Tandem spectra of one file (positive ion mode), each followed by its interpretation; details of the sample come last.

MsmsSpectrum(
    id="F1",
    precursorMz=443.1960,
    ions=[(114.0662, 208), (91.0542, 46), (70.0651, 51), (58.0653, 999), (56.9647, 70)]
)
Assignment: Low-mass fragments fit 114.0662 C4H8N3O+, 70.0651 C4H8N+, 58.0653 C3H8N+. Tentative formulas, best first: C19H31N4O6S+ (score 0.14, explains 68%). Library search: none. Collision energy 80.

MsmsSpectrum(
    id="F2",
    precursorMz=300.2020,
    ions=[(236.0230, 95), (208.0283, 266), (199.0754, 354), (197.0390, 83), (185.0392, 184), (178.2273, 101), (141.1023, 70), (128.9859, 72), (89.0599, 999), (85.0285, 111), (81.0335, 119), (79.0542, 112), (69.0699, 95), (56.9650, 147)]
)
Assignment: [M+NH4]+ of C12H26O7; best candidate, uncertain: Hexaethylene glycol, OCCOCCOCCOCCOCCOCCO. This scan alone may not settle the call. Estimated probability 0.58. Collision energy 50.
Peak formulas, by exact mass: 69.0699 C5H9+; 79.0542 C6H7+; 81.0335 C5H5O+; 85.0285 C4H5O2+; 89.0599 C4H9O2+
Chance of each structure for C12H26O7 [M+NH4]+: Hexaethylene glycol, OCCOCCOCCOCCOCCOCCO (0.58); none of these (0.42)

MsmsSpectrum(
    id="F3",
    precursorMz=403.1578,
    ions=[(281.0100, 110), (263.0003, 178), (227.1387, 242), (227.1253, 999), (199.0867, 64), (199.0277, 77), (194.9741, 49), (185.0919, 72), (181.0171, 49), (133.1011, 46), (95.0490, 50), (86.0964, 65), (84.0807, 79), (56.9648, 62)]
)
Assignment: Ion formula probably C16H28NaO10+. Estimated probability 0.54. Collision energy 50.
Peak formulas, by exact mass: 95.0490 C6H7O+; 133.1011 C10H13+; 194.9741 C2H4NaO9+; 227.1253 C10H20NaO4+

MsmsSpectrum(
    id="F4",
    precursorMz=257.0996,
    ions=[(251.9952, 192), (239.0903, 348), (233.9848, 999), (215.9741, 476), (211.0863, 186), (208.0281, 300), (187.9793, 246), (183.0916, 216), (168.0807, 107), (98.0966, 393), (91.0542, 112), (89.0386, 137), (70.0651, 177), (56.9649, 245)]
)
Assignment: Mass differences fit H2O to 239.0903. Low-mass fragments fit 98.0966 C6H12N+, 91.0542 C7H7+, 89.0386 C7H5+, 70.0651 C4H8N+. No confident formula. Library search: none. Collision energy 50.

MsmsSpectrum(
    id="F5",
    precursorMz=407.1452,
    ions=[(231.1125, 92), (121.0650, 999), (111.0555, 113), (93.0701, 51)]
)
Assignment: Ion formula probably C19H23N2O8+. Another ion of the same compound would help confirm this. Estimated probability 0.89. Collision energy 50.
Peak formulas, by exact mass: 93.0701 C7H9+; 111.0555 C5H7N2O+; 121.0650 C8H9O+; 231.1125 C13H15N2O2+

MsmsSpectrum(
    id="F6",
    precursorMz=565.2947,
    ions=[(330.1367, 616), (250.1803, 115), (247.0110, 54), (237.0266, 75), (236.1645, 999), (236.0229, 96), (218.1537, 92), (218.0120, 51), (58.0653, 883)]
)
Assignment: Low-mass fragments fit 58.0653 C3H8N+. Tentative formulas, best first: C29H45N2O7S+ (score 0.42, explains 77%). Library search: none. Collision energy 40.

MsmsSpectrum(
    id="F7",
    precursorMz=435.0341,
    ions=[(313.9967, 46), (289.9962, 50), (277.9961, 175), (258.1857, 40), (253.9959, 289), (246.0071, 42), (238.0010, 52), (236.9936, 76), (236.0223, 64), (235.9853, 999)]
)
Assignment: Tentative formulas, best first: C16H12N4O9P+ (score 0.14, explains 89%). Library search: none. Collision energy 40.

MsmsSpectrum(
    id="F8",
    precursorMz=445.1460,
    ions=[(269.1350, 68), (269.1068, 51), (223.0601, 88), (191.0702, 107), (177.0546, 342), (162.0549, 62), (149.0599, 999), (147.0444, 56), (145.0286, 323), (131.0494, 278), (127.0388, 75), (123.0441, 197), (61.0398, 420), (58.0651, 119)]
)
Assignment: Tentative formulas, best first: C18H25N2O11+ (score 0.81, explains 79%). The first would be C18H24N2O11 as [M+H]+. If C18H25N2O11+: assigned ions: 223.0601 C11H11O5+, 191.0702 C11H11O3+, 177.0546 C10H9O3+, 162.0549 C9H8NO2+, 149.0599 C9H9O2+, 147.0444 C9H7O2+, 145.0286 C9H5O2+, 131.0494 C9H7O+, 127.0388 C6H7O3+, 123.0441 C7H7O2+, 58.0651 C3H8N+. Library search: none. Collision energy 50.

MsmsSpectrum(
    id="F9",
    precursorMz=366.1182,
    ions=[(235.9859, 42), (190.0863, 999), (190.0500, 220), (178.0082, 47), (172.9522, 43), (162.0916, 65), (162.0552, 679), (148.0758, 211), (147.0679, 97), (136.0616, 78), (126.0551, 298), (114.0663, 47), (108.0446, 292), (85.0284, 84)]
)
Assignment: Ion formula probably C17H20NO8+. Estimated probability 0.65. Collision energy 50.
Peak formulas, by exact mass: 85.0284 C4H5O2+; 108.0446 C6H6NO+; 126.0551 C6H8NO2+; 136.0616 C4H10NO4+; 148.0758 C9H10NO+; 162.0552 C9H8NO2+; 162.0916 C10H12NO+; 190.0500 C10H8NO3+; 190.0863 C11H12NO2+

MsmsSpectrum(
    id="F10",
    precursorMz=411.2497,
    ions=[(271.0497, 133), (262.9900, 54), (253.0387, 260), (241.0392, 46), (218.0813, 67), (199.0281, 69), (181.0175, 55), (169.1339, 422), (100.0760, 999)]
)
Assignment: Ion formula probably C21H35N2O6+. Estimated probability 0.57. Collision energy 40.
Peak formulas, by exact mass: 100.0760 C5H10NO+; 169.1339 C9H17N2O+; 218.0813 C12H12NO3+

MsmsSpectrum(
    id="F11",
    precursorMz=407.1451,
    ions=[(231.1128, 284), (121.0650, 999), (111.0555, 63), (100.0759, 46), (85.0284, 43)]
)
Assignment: Ion formula probably C19H23N2O8+. Another ion of the same compound would help confirm this. Estimated probability 0.88. Collision energy 40.
Peak formulas, by exact mass: 85.0284 C4H5O2+; 100.0759 C5H10NO+; 111.0555 C5H7N2O+; 121.0650 C8H9O+; 231.1128 C13H15N2O2+

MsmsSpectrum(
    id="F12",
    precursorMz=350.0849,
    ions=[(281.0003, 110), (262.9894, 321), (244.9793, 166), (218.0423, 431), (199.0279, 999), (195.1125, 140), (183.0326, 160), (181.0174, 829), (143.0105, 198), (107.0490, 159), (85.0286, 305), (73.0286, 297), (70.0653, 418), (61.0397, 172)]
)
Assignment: Mass differences fit C5H8O4 to 218.0423. Low-mass fragments fit 107.0490 C7H7O+, 85.0286 C4H5O2+, 73.0286 C3H5O2+, 70.0653 C4H8N+. No confident formula. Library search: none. Collision energy 40.

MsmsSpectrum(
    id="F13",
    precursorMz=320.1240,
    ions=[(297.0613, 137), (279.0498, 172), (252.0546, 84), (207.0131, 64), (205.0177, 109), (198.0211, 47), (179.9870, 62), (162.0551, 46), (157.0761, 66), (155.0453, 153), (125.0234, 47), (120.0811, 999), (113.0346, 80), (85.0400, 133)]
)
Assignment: Low-mass fragments fit 157.0761 C10H9N2+, 155.0453 C6H7N2O3+, 120.0811 C8H10N+, 113.0346 C4H5N2O2+, 85.0400 C3H5N2O+. Tentative formulas, best first: C15H18N3O5+ (score 0.14, explains 55%). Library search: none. Collision energy 40.

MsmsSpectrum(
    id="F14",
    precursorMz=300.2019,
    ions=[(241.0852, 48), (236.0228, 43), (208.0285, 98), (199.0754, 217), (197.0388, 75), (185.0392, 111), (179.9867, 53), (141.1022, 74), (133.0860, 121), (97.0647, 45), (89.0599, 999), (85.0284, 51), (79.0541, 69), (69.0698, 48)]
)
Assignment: [M+NH4]+ of C12H26O7; best candidate, uncertain: Hexaethylene glycol, OCCOCCOCCOCCOCCOCCO. Likely class: Organooxygen compounds. Estimated probability 0.62. Collision energy 40.
Peak formulas, by exact mass: 69.0698 C5H9+; 79.0541 C6H7+; 85.0284 C4H5O2+; 89.0599 C4H9O2+; 97.0647 C6H9O+; 133.0860 C6H13O3+
Chance of each structure for C12H26O7 [M+NH4]+: Hexaethylene glycol, OCCOCCOCCOCCOCCOCCO (0.62); none of these (0.38)

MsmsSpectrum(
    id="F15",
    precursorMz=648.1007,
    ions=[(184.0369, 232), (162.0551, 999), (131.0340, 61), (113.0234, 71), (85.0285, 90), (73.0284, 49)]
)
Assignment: Low-mass fragments fit 131.0340 C5H7O4+, 113.0234 C5H5O3+, 85.0285 C4H5O2+. No confident formula. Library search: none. Collision energy 50.

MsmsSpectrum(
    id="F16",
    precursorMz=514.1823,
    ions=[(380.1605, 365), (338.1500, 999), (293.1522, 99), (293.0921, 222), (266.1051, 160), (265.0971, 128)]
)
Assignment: Ion formula probably C25H28N3O9+. Estimated probability 0.61. Collision energy 50.
Peak formulas, by exact mass: 265.0971 C16H13N2O2+; 266.1051 C16H14N2O2+•; 293.0921 C17H13N2O3+; 338.1500 C19H20N3O3+; 380.1605 C21H22N3O4+

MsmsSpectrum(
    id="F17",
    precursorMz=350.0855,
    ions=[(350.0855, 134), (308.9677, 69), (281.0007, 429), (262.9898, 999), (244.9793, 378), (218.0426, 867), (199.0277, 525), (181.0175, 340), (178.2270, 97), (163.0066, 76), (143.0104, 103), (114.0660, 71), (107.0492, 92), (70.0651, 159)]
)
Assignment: Mass differences fit C5H8O4 to 218.0426. Low-mass fragments fit 114.0660 C4H8N3O+, 107.0492 C7H7O+, 70.0651 C4H8N+. No confident formula. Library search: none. Collision energy 30.

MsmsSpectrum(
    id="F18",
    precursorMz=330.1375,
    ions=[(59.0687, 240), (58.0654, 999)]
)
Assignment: Low-mass fragments fit 58.0654 C3H8N+. Tentative formulas, best first: C15H24NO5S+ (score 0.32, explains 49%). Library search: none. Collision energy 30.

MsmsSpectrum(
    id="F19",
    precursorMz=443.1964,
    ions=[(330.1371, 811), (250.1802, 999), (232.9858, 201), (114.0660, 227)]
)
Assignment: Low-mass fragments fit 114.0660 C4H8N3O+. Tentative formulas, best first: C22H28ClN6O2+ (score 0.11, explains 91%). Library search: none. Collision energy 20.

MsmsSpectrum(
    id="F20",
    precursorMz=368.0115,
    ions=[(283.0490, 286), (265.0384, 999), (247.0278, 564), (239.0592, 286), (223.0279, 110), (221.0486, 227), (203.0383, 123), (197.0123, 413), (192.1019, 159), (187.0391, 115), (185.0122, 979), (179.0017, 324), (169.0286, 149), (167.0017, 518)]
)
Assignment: Likely metal adduct ion. Estimated probability 0.55. Collision energy 50.

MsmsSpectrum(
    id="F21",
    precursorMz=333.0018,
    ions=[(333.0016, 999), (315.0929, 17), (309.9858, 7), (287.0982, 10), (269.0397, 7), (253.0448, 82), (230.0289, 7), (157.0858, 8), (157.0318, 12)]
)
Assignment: Mass differences fit SO3 to 253.0448. No confident formula. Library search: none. Collision energy 10.

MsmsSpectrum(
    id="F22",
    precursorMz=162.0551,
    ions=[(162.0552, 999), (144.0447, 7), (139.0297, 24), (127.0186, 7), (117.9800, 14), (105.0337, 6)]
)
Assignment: Ion C9H8NO2+, likely [M+H]+ of C9H7NO2; structure open. Collision energy 20.

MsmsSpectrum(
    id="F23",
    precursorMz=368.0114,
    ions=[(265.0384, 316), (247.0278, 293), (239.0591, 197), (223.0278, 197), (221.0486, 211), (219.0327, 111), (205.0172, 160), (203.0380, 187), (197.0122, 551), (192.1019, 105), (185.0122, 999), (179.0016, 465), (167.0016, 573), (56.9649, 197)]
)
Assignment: Likely metal adduct ion. Estimated probability 0.55. Collision energy 60.

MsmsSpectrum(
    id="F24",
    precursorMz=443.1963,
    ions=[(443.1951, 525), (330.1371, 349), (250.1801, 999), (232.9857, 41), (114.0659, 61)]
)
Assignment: Low-mass fragments fit 114.0659 C4H8N3O+. Tentative formulas, best first: C19H31N4O6S+ (score 0.32, explains 91%). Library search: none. Collision energy 10.

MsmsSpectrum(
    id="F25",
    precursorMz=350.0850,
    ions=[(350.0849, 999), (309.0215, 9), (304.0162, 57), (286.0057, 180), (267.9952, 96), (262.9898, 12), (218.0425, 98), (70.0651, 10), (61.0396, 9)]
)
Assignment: Mass differences fit C5H8O4 to 218.0425. Low-mass fragments fit 70.0651 C4H8N+. No confident formula. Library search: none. Collision energy 10.

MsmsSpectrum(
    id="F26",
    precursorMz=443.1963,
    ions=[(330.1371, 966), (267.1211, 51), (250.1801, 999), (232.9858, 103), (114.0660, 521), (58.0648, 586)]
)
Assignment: Low-mass fragments fit 114.0660 C4H8N3O+, 58.0648 C3H8N+. Tentative formulas, best first: C19H31N4O6S+ (score 0.17, explains 86%). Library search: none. Collision energy 30.

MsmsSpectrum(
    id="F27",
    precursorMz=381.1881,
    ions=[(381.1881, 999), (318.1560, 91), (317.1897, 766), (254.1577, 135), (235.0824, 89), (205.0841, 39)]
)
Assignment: Tentative formulas, best first: C16H33N2O4S2+ (score 0.78, explains 89%). The first would be C16H32N2O4S2 as [M+H]+. If C16H33N2O4S2+: assigned ions: 318.1560 C15H28NO2S2+, 317.1897 C15H29N2O3S+, 254.1577 C14H24NOS+, 235.0824 C10H19O2S2+. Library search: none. Collision energy 20.

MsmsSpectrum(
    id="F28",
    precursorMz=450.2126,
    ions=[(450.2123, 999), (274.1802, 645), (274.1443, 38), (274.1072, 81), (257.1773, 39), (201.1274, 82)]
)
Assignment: Ion C23H32NO8+, likely [M+H]+ of C23H31NO8; structure open. Estimated probability 0.81. Collision energy 30.
Peak formulas, by exact mass: 201.1274 C14H17O+; 274.1072 C15H16NO4+; 274.1443 C16H20NO3+; 274.1802 C17H24NO2+; 450.2123 C23H32NO8+ (precursor)
Chance of each structure for C23H31NO8 [M+H]+: C[N+]1([O-])CCC23CCCCC2C1Cc1ccc(OC2OC(C(=O)O)C(O)C(O)C2O)cc13 (in silico) (0.11); CN1CCC23CCCCC2C1C(O)c1ccc(OC2OC(C(=O)O)C(O)C(O)C2O)cc13 (0.11); none of these (0.78)

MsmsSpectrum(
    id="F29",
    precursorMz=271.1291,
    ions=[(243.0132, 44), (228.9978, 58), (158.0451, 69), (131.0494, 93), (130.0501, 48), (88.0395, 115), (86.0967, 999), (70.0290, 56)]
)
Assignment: Ion C12H19N2O5+, likely [M+H]+ of C12H18N2O5; structure open. Likely class: Carboxylic acids and derivatives. Estimated probability 0.82. Collision energy 30.
Peak formulas, by exact mass: 70.0290 C3H4NO+; 86.0967 C5H12N+; 88.0395 C3H6NO2+; 130.0501 C5H8NO3+; 131.0494 C9H7O+; 158.0451 C6H8NO4+

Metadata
Organism listed for the study: Homo sapiens
Dataset: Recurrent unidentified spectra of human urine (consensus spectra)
